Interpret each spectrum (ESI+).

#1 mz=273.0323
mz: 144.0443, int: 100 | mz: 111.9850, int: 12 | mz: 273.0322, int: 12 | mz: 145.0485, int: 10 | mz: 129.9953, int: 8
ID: Likely Indolokine A5, O=C(O)c1csc(C(=O)c2c[nH]c3ccccc23)n1 (C13H8N2O3S, [M+H]+). Likely class: Indoles and derivatives. Estimated probability 0.74. tR 443 s.
Candidates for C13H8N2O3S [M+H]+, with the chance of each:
  Indolokine A5, O=C(O)c1csc(C(=O)c2c[nH]c3ccccc23)n1 0.74
  1H-indole-3-carbonyl 1,3-thiazole-4-carboxylate, O=C(OC(=O)c1c[nH]c2ccccc12)c1cscn1 0.03
  not listed 0.23

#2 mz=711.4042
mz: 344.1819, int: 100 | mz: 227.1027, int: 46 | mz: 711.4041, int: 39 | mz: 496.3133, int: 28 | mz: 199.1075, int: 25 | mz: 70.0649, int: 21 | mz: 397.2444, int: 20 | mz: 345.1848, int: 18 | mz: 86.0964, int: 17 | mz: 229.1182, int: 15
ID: Fragments with one fitting formula: 86.0964 C5H12N+, 70.0649 C4H8N+. tR 439 s.

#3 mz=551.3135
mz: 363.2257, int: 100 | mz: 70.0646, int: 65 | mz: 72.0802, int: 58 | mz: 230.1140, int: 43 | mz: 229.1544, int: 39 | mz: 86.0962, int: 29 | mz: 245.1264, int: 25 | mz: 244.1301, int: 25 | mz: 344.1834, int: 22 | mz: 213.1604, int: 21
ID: Fragments with one fitting formula: 86.0962 C5H12N+, 72.0802 C4H10N+, 70.0646 C4H8N+. tR 438 s.

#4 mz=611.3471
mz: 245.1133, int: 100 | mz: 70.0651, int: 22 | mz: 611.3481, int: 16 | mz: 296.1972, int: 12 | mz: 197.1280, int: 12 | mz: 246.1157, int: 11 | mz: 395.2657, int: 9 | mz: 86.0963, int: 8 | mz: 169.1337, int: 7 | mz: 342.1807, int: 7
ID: Fragments with one fitting formula: 169.1337 C9H17N2O+, 86.0963 C5H12N+, 70.0651 C4H8N+. tR 411 s.

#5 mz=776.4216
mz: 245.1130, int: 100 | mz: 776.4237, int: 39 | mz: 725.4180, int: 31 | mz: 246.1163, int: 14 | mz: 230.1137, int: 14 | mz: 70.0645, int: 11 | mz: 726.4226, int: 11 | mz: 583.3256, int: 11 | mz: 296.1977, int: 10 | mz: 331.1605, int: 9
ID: Fragments with one fitting formula: 70.0645 C4H8N+. tR 409 s.

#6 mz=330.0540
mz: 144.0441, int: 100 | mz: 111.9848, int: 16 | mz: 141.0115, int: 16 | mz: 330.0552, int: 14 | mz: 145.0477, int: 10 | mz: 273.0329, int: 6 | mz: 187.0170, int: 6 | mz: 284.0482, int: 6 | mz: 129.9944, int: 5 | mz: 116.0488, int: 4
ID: Likely Indolokine A3, O=C(O)CNC(=O)c1csc(C(=O)c2c[nH]c3ccccc23)n1 (C15H11N3O4S, [M+H]+). Likely class: Carboxylic acids and derivatives. Estimated probability 0.79. tR 429 s.
Candidates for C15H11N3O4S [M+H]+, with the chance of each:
  Indolokine A3, O=C(O)CNC(=O)c1csc(C(=O)c2c[nH]c3ccccc23)n1 0.79
  not listed 0.21

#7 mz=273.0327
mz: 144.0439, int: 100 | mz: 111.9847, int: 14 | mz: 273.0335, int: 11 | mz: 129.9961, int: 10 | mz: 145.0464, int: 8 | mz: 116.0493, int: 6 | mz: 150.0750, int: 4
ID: Likely Indolokine A5, O=C(O)c1csc(C(=O)c2c[nH]c3ccccc23)n1 (C13H8N2O3S, [M+H]+). Likely class: Indoles and derivatives. Estimated probability 0.74. tR 430 s.
Candidates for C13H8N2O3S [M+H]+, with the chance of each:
  Indolokine A5, O=C(O)c1csc(C(=O)c2c[nH]c3ccccc23)n1 0.74
  1H-indole-3-carbonyl 1,3-thiazole-4-carboxylate, O=C(OC(=O)c1c[nH]c2ccccc12)c1cscn1 0.03
  not listed 0.23

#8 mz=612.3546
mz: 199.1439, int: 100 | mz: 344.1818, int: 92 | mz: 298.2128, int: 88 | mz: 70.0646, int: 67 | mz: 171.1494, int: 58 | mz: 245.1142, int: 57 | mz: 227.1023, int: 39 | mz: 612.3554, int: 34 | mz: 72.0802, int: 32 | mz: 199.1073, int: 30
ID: Fragments with one fitting formula: 171.1494 C9H19N2O+, 72.0802 C4H10N+, 70.0646 C4H8N+. tR 424 s.

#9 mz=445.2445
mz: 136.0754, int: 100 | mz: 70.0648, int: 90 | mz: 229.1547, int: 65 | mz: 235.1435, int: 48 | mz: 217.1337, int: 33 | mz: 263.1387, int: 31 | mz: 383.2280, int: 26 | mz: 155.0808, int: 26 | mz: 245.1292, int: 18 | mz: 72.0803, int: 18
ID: Tentative formulas, best first: C23H33N4O5+ 0.14. Fragments with one fitting formula: 155.0808 C7H11N2O2+, 136.0754 C8H10NO+, 70.0648 C4H8N+. tR 407 s.

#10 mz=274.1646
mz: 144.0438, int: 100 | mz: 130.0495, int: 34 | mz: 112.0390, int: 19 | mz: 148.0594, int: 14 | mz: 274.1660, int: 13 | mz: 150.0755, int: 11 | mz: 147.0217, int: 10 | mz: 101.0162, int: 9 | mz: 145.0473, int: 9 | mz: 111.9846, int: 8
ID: Likely formula C13H23NO5 ([M+H]+, ion C13H24NO5+). Likely class: Carboxylic acids and derivatives. Estimated probability 0.73. tR 425 s.
Candidates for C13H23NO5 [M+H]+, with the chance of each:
  Glu-C8:0, CCCCCCCC(=O)NC(CCC(=O)O)C(=O)O 0.27
  not listed 0.73

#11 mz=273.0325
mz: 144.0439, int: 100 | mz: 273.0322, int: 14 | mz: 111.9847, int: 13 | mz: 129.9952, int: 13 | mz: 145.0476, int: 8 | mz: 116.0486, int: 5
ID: Likely Indolokine A5, O=C(O)c1csc(C(=O)c2c[nH]c3ccccc23)n1 (C13H8N2O3S, [M+H]+). Likely class: Indoles and derivatives. Estimated probability 0.74. tR 444 s.
Candidates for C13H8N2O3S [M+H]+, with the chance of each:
  Indolokine A5, O=C(O)c1csc(C(=O)c2c[nH]c3ccccc23)n1 0.74
  1H-indole-3-carbonyl 1,3-thiazole-4-carboxylate, O=C(OC(=O)c1c[nH]c2ccccc12)c1cscn1 0.03
  not listed 0.23

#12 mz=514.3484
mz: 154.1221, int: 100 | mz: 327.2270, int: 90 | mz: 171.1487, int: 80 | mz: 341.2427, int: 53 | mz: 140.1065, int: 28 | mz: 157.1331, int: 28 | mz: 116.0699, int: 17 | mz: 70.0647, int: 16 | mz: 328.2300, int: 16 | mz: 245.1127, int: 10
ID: Best ion formula, uncertain: C26H48N3O7+. This scan alone may not settle the call. Estimated probability 0.80. tR 413 s.

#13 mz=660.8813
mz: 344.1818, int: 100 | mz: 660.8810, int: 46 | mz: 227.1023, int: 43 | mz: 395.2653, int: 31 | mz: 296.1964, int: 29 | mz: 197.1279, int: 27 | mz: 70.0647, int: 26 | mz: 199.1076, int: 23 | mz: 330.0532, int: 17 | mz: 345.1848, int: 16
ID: Fragments with one fitting formula: 70.0647 C4H8N+. tR 440 s.

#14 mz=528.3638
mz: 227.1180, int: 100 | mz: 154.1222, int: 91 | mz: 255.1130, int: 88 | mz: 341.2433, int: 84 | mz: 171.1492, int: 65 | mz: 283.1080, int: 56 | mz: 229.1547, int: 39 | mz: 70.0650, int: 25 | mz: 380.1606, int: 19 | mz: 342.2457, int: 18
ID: Fragments with one fitting formula: 171.1492 C9H19N2O+, 154.1222 C9H16NO+, 70.0650 C4H8N+. tR 429 s.

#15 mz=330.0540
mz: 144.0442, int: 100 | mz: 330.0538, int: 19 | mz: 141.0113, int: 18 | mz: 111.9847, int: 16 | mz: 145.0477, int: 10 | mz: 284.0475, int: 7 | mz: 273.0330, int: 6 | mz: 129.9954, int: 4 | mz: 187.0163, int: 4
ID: Likely Indolokine A3, O=C(O)CNC(=O)c1csc(C(=O)c2c[nH]c3ccccc23)n1 (C15H11N3O4S, [M+H]+). Likely class: Carboxylic acids and derivatives. Estimated probability 0.79. tR 428 s.
Candidates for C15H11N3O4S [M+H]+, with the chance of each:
  Indolokine A3, O=C(O)CNC(=O)c1csc(C(=O)c2c[nH]c3ccccc23)n1 0.79
  not listed 0.21

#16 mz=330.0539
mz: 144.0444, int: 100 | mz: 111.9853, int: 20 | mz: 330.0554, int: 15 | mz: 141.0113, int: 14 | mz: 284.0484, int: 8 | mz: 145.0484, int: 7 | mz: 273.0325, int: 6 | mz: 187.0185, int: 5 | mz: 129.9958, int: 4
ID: Likely Indolokine A3, O=C(O)CNC(=O)c1csc(C(=O)c2c[nH]c3ccccc23)n1 (C15H11N3O4S, [M+H]+). Likely class: Carboxylic acids and derivatives. Estimated probability 0.79. tR 426 s.
Candidates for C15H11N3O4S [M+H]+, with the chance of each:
  Indolokine A3, O=C(O)CNC(=O)c1csc(C(=O)c2c[nH]c3ccccc23)n1 0.79
  not listed 0.21

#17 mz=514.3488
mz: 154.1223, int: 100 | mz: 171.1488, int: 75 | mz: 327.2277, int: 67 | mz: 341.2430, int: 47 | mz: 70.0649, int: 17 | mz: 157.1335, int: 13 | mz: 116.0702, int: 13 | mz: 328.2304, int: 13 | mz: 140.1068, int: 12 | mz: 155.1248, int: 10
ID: Best ion formula, uncertain: C26H48N3O7+. This scan alone may not settle the call. Estimated probability 0.75. tR 412 s.

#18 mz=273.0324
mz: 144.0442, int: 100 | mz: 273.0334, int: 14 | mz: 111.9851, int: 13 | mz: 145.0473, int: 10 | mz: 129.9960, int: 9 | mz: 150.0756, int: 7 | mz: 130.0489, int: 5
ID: Likely Indolokine A5, O=C(O)c1csc(C(=O)c2c[nH]c3ccccc23)n1 (C13H8N2O3S, [M+H]+). Likely class: Indoles and derivatives. Estimated probability 0.74. tR 429 s.
Candidates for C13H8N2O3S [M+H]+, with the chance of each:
  Indolokine A5, O=C(O)c1csc(C(=O)c2c[nH]c3ccccc23)n1 0.74
  1H-indole-3-carbonyl 1,3-thiazole-4-carboxylate, O=C(OC(=O)c1c[nH]c2ccccc12)c1cscn1 0.03
  not listed 0.23

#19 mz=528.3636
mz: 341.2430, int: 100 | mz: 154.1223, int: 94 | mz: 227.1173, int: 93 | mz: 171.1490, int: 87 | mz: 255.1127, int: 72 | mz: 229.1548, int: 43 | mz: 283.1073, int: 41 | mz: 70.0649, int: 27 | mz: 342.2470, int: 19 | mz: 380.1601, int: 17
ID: Fragments with one fitting formula: 171.1490 C9H19N2O+, 154.1223 C9H16NO+, 70.0649 C4H8N+. tR 428 s.

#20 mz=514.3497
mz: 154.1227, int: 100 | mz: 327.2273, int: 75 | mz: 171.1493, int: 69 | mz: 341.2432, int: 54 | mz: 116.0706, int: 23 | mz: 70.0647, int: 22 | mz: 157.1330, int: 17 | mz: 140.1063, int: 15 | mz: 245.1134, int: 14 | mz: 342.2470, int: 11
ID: Fragments with one fitting formula: 171.1493 C9H19N2O+, 154.1227 C9H16NO+, 116.0706 C5H10NO2+. tR 411 s.

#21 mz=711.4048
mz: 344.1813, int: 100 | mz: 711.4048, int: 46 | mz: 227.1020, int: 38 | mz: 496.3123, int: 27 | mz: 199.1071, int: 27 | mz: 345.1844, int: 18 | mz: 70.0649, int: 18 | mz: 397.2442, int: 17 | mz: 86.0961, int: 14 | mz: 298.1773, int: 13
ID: Fragments with one fitting formula: 86.0961 C5H12N+, 70.0649 C4H8N+. tR 437 s.

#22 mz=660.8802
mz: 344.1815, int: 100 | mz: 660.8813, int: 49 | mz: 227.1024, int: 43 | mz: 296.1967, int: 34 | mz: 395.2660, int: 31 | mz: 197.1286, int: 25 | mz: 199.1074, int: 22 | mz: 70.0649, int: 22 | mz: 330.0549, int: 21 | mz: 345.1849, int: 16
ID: Fragments with one fitting formula: 70.0649 C4H8N+. tR 439 s.

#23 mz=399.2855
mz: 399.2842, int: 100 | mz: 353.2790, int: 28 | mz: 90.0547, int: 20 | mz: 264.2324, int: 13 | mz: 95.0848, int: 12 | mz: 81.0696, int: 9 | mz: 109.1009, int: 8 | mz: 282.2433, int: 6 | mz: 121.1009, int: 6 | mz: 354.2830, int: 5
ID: Likely formula C21H38N2O5 ([M+H]+, ion C21H39N2O5+). Likely class: Carboxylic acids and derivatives. Estimated probability 0.77. tR 443 s.

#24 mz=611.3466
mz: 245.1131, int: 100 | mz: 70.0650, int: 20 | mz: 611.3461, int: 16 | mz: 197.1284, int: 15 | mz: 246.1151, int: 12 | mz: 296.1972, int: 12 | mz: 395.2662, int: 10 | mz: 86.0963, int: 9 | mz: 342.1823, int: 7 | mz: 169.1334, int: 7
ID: Tentative formulas, best first: C38H47N2O5+ 0.16. Fragments with one fitting formula: 169.1334 C9H17N2O+, 86.0963 C5H12N+, 70.0650 C4H8N+. tR 412 s.

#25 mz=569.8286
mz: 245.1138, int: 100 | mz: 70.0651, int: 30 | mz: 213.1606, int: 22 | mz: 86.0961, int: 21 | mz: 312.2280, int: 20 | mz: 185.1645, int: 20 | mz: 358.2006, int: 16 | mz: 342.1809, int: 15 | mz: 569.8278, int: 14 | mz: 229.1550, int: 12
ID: Fragments with one fitting formula: 86.0961 C5H12N+, 70.0651 C4H8N+. tR 420 s.

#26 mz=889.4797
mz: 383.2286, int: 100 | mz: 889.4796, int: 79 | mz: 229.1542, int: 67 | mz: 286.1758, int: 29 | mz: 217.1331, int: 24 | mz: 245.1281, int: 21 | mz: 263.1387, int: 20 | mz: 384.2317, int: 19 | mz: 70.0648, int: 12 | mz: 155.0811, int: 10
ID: [M+H]+ of C46H64N8O10; a weak lead is CCC(C)C(NC(=O)C1CCCN1C(=O)CNC(=O)C1CCCN1C(=O)C(Cc1ccccc1)NC(=O)C1CCCN1C(=O)C(Cc1ccc(O)cc1)NC(=O)C(N)C(C)C)C(=O)O or something close to it. Likely class: Carboxylic acids and derivatives. Estimated probability 0.51. tR 404 s.
Candidates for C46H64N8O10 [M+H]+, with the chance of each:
  CCC(C)C(NC(=O)C1CCCN1C(=O)CNC(=O)C1CCCN1C(=O)C(Cc1ccccc1)NC(=O)C1CCCN1C(=O)C(Cc1ccc(O)cc1)NC(=O)C(N)C(C)C)C(=O)O 0.38
  not listed 0.62

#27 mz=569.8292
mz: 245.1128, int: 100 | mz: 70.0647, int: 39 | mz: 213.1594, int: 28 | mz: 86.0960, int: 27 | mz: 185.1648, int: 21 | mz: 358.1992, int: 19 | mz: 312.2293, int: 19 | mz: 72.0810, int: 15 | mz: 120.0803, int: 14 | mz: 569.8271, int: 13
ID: Fragments with one fitting formula: 86.0960 C5H12N+, 72.0810 C4H10N+, 70.0647 C4H8N+. tR 421 s.

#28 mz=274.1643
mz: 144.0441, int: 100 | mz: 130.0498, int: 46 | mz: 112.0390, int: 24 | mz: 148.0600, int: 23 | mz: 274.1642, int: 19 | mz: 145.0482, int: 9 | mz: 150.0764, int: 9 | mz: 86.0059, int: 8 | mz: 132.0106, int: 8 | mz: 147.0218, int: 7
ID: Likely formula C13H23NO5 ([M+H]+, ion C13H24NO5+). Likely class: Carboxylic acids and derivatives. Estimated probability 0.74. tR 422 s.
Candidates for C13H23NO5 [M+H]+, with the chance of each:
  Glu-C8:0, CCCCCCCC(=O)NC(CCC(=O)O)C(=O)O 0.27
  not listed 0.73

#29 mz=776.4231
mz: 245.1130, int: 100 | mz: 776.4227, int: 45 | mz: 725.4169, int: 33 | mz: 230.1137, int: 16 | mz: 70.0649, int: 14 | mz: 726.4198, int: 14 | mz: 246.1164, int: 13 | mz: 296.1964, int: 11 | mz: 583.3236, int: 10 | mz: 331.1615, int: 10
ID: Fragments with one fitting formula: 70.0649 C4H8N+. tR 407 s.

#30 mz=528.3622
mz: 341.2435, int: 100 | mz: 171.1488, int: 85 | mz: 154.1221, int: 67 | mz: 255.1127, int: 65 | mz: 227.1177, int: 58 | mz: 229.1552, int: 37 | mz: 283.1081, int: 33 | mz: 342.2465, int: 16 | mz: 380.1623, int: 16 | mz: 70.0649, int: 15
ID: Fragments with one fitting formula: 171.1488 C9H19N2O+, 154.1221 C9H16NO+, 70.0649 C4H8N+. tR 427 s.

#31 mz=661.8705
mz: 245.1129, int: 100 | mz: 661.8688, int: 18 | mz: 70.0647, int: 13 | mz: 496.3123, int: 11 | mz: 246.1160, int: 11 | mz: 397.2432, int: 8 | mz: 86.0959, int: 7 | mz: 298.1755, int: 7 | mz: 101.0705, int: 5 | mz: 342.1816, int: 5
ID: Fragments with one fitting formula: 86.0959 C5H12N+, 70.0647 C4H8N+. tR 417 s.

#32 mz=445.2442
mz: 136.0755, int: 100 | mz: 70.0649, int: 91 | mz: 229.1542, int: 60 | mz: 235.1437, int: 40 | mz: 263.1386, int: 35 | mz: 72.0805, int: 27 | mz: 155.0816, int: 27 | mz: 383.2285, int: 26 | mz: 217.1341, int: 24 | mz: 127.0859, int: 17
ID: Tentative formulas, best first: C23H33N4O5+ 0.26. Fragments with one fitting formula: 136.0755 C8H10NO+, 72.0805 C4H10N+, 70.0649 C4H8N+. tR 408 s.

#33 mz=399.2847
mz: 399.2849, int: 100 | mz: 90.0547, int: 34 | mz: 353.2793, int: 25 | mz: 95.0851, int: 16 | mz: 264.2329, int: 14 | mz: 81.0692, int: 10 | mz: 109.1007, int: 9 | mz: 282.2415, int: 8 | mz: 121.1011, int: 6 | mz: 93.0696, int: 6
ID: Likely formula C21H38N2O5 ([M+H]+, ion C21H39N2O5+). Likely class: Carboxylic acids and derivatives. Estimated probability 0.74. tR 444 s.

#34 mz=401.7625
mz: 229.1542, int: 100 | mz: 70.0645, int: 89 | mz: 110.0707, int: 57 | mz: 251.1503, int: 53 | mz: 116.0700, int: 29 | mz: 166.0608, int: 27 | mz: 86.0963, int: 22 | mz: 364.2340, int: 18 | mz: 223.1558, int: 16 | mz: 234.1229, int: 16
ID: Fragments with one fitting formula: 116.0700 C5H10NO2+, 110.0707 C5H8N3+, 70.0645 C4H8N+. tR 412 s.

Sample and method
Species: Burkholderia cenocepacia
Mass spectrometer: impact II
Sample metadata: strain: J2315; medium: M9 minimal medium; method: positive mode, impact II; extract: C18 SPE
Title: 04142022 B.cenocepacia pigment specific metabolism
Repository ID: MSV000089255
